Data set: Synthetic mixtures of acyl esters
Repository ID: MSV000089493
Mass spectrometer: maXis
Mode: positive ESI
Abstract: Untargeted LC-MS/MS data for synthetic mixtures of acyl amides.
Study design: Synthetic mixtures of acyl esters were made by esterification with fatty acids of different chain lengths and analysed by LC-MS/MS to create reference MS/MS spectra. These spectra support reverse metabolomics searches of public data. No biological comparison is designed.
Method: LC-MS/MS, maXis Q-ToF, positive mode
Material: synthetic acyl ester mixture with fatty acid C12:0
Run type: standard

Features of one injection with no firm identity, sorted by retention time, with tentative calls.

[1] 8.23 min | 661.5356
661.536 / 100.00 <precursor>, 659.525 / 10.74, 531.436 / 1.72, 506.424 / 3.02, 505.422 / 8.22 <C30H58NaO4+ loss of C9H16O2>, 495.270 / 1.17, 478.395 / 4.97, 477.390 / 11.10 <C28H54NaO4+ loss of C11H20O2>, 465.362 / 3.03, 464.377 / 3.49, 463.378 / 18.62, 462.366 / 2.04, 461.357 / 5.96, 338.237 / 1.59, 337.238 / 4.39 <C20H33O4+>
Identity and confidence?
Ion formula probably C39H74NaO6+. This scan alone may not settle the call.

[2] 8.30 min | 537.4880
338.342 / 15.87, 264.242 / 14.16, 263.238 / 79.49 <C18H31O+>, 246.230 / 19.26, 245.227 / 100.00 <C18H29+>, 193.161 / 14.92, 189.164 / 15.38 <C14H21+>, 181.160 / 12.03 <C12H21O+>, 179.180 / 16.13 <C13H23+>, 179.145 / 12.74, 175.148 / 20.74 <C13H19+>, 165.163 / 10.28, 165.127 / 14.58 <C11H17O+>, 163.148 / 25.90 <C12H19+>, 161.132 / 43.65 <C12H17+>, 151.111 / 13.16, 149.132 / 26.73 <C11H17+>, 147.116 / 29.27
Best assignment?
Ion formula probably C34H65O4+. Likely class: Fatty Acyls.

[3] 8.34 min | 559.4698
559.469 / 100.00 <precursor>, 361.299 / 0.90, 360.297 / 4.26, 359.293 / 18.70 <C22H40NaO2+>, 223.167 / 0.87 <C12H24NaO2+>
Identity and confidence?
Ion formula probably C34H64NaO4+.
Candidates for C34H64O4 [M+Na]+, with the chance of each: 0.07 13-(9Z-hexadecenoyloxy)-octadecanoate, CCCCCCC=CCCCCCCCC(=O)OC(CCCCC)CCCCCCCCCCCC(=O)O | 0.04 10-[(Z)-hexadec-9-enoyl]oxyoctadecanoic acid, CCCCCCC=CCCCCCCCC(=O)OC(CCCCCCCC)CCCCCCCCC(=O)O | 0.04 5-(9Z-hexadecenoyloxy)-octadecanoate, CCCCCCC=CCCCCCCCC(=O)OC(CCCCCCCCCCCCC)CCCC(=O)O | 0.04 12-hydroxy stearic acid-C16:1, CCCCCCC=CCCCCCCCC(=O)OC(CCCCCC)CCCCCCCCCCC(=O)O | 0.03 FAHFA 34:1, CCCCCCC=CCCCCCCCC(=O)OC(CCCCCCCCC)CCCCCCCC(=O)O | 0.78 other

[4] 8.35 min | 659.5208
659.521 / 100.00 <precursor>, 503.404 / 4.50, 461.351 / 2.07, 460.348 / 14.00, 459.345 / 51.56 <C27H48NaO4+>, 365.265 / 5.00, 161.130 / 2.21
Identity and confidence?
Ion formula probably C39H72NaO6+. This scan alone may not settle the call.

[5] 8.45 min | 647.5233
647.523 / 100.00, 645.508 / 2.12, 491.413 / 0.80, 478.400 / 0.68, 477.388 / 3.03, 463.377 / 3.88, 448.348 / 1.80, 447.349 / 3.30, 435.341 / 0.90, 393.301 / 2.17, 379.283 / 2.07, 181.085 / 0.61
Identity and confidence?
Ion formula probably C38H72NaO6+.

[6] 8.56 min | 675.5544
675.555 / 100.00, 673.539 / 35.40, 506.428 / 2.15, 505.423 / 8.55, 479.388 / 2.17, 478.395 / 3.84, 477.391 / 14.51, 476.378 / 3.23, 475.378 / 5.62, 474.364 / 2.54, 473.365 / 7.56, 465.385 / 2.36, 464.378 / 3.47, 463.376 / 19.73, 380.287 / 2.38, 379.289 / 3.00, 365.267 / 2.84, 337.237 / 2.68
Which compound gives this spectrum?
Ion formula probably C42H75O6+. This scan alone may not settle the call.

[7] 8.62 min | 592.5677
590.435 / 15.28, 589.427 / 18.03, 393.395 / 42.55, 392.389 / 100.00 <C26H50NO+>, 254.252 / 4.99
Identity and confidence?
Probably Cer 38:2;O2, C38H73NO3, as [M+H]+.

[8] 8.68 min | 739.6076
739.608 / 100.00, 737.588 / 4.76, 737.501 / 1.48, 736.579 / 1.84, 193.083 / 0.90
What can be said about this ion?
Ion formula probably C42H84NaO8+.

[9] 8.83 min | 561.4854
561.485 / 100.00 <precursor>, 362.310 / 2.75, 361.308 / 12.46 <C22H42NaO2+>, 223.168 / 1.03 <C12H24NaO2+>
What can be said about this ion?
Ion formula probably C34H66NaO4+.

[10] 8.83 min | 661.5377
661.538 / 100.00 <precursor>, 491.396 / 1.34, 478.409 / 1.11, 477.392 / 3.61, 464.374 / 0.92, 463.378 / 2.79 <C29H51O4+ loss of C10H23NaO2>, 462.363 / 1.19, 461.361 / 6.57 <C27H50NaO4+>, 407.325 / 0.81, 393.295 / 0.89, 161.129 / 0.84
Annotation?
Ion formula probably C39H74NaO6+.

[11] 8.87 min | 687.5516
687.552 / 100.00 <precursor>, 685.431 / 3.21, 505.416 / 9.36, 490.396 / 1.99, 489.389 / 10.24, 488.380 / 4.69, 487.374 / 12.44 <C29H52NaO4+>, 478.389 / 3.16, 477.392 / 11.15, 393.299 / 3.08 <C24H41O4+>, 379.284 / 4.21 <C23H39O4+>, 366.267 / 9.30, 365.265 / 31.59 <C20H38NaO4+>, 223.171 / 1.90, 165.089 / 2.29 <C8H14NaO2+>
Which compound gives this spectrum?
Ion formula probably C41H76NaO6+.

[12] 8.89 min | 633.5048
633.504 / 100.00 <precursor>, 631.411 / 1.08, 450.358 / 2.29, 449.360 / 6.85 <C26H50NaO4+ loss of C11H20O2>
Annotation?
Ion formula probably C37H70NaO6+. This scan alone may not settle the call.

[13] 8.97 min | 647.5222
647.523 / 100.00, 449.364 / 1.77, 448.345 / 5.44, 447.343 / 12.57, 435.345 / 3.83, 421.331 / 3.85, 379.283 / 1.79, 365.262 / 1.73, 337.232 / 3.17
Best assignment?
Ion formula probably C38H72NaO6+.

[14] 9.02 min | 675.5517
675.552 / 100.00 <precursor>, 475.375 / 5.40 <C28H52NaO4+>, 337.234 / 5.98 <C18H34NaO4+>
What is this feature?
Ion formula probably C40H76NaO6+.

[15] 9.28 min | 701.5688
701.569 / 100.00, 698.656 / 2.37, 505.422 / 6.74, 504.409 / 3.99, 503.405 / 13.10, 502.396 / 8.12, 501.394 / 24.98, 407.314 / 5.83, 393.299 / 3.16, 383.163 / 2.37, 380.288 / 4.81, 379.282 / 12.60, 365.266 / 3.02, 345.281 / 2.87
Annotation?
Ion formula probably C42H78NaO6+.

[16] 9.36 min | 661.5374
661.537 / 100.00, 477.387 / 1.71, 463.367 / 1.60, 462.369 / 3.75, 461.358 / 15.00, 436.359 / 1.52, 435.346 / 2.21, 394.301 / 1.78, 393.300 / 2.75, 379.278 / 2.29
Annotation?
Composition C39H74NaO6+; not identified further.

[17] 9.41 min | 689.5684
689.570 / 100.00 <precursor>, 687.552 / 1.22, 686.437 / 0.52, 647.523 / 1.21 <C38H72NaO6+ loss of C3H6>, 490.399 / 1.24, 489.391 / 4.18 <C29H54NaO4+>, 477.392 / 1.61 <C28H54NaO4+>, 463.376 / 1.96 <C27H52NaO4+>, 393.292 / 1.21, 367.275 / 0.68, 366.270 / 2.38, 365.268 / 14.84 <C22H37O4+>, 347.296 / 0.65
Identity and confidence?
Ion formula probably C41H78NaO6+.

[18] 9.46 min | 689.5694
689.569 / 100.00 <precursor>, 647.525 / 0.73, 505.420 / 1.00, 490.394 / 2.76, 489.392 / 7.95 <C29H54NaO4+>, 477.391 / 1.80 <C28H54NaO4+>, 464.376 / 1.10, 463.379 / 2.19 <C29H51O4+>, 394.298 / 1.06, 393.299 / 3.31 <C24H41O4+>, 366.268 / 0.53, 365.266 / 2.51 <C20H38NaO4+>
Best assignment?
Ion formula probably C41H78NaO6+.

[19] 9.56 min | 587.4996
587.500 / 100.00 <precursor>, 585.384 / 1.22, 585.326 / 1.10, 305.246 / 3.35 <C18H34NaO2+>, 209.076 / 1.19, 181.083 / 1.69 <C8H14NaO3+>
Annotation?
Ion formula probably C36H68NaO4+. This scan alone may not settle the call.

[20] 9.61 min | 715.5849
715.584 / 100.00 <precursor>, 713.570 / 1.25, 713.382 / 1.11, 517.422 / 2.74 <C31H58NaO4+ loss of C12H22O2>, 516.411 / 8.28, 515.409 / 22.00 <C31H56NaO4+>, 504.407 / 1.11, 503.409 / 3.42, 436.352 / 2.31, 435.344 / 8.19 <C25H48NaO4+>, 394.296 / 2.95, 393.297 / 15.93 <C22H42NaO4+>, 380.289 / 2.99, 379.280 / 6.37, 345.273 / 1.43, 325.162 / 1.09 <C15H26NaO6+>, 246.151 / 1.60, 237.108 / 1.33
Annotation?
Ion formula probably C43H80NaO6+.

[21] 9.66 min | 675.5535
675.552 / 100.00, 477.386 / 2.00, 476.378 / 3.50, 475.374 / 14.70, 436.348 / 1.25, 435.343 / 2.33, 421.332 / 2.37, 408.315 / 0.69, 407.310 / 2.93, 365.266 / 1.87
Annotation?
Composition C40H76NaO6+; not identified further.

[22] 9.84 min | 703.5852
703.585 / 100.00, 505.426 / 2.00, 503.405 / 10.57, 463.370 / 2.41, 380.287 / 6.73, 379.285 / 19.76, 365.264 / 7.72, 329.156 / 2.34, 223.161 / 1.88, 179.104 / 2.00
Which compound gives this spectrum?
Likely formula C42H80O6 ([M+Na]+, ion C42H80NaO6+).

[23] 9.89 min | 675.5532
675.553 / 100.00 <precursor>, 492.407 / 1.01, 491.406 / 2.82 <C29H56NaO4+ loss of C11H20O2>, 478.395 / 0.79, 477.390 / 3.03, 476.379 / 4.20, 475.376 / 16.16 <C28H52NaO4+>, 407.314 / 2.31 <C23H44NaO4+>, 393.297 / 3.45 <C22H42NaO4+>
What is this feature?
Likely formula C40H76O6 ([M+Na]+, ion C40H76NaO6+). Likely class: Glycerolipids.

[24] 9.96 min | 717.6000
717.601 / 100.00 <precursor>, 715.583 / 3.29, 518.423 / 2.66, 517.425 / 10.80 <C31H58NaO4+>, 421.329 / 3.55 <C24H46NaO4+>, 255.125 / 1.63, 209.110 / 2.02
Which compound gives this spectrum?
Likely formula C43H82O6 ([M+Na]+, ion C43H82NaO6+).

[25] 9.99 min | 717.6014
717.601 / 100.00 <precursor>, 715.554 / 0.95, 676.548 / 1.04, 675.547 / 1.73, 518.426 / 4.62, 517.422 / 11.29 <C31H58NaO4+>, 421.326 / 2.06
Annotation?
Ion formula probably C43H82NaO6+. This scan alone may not settle the call.
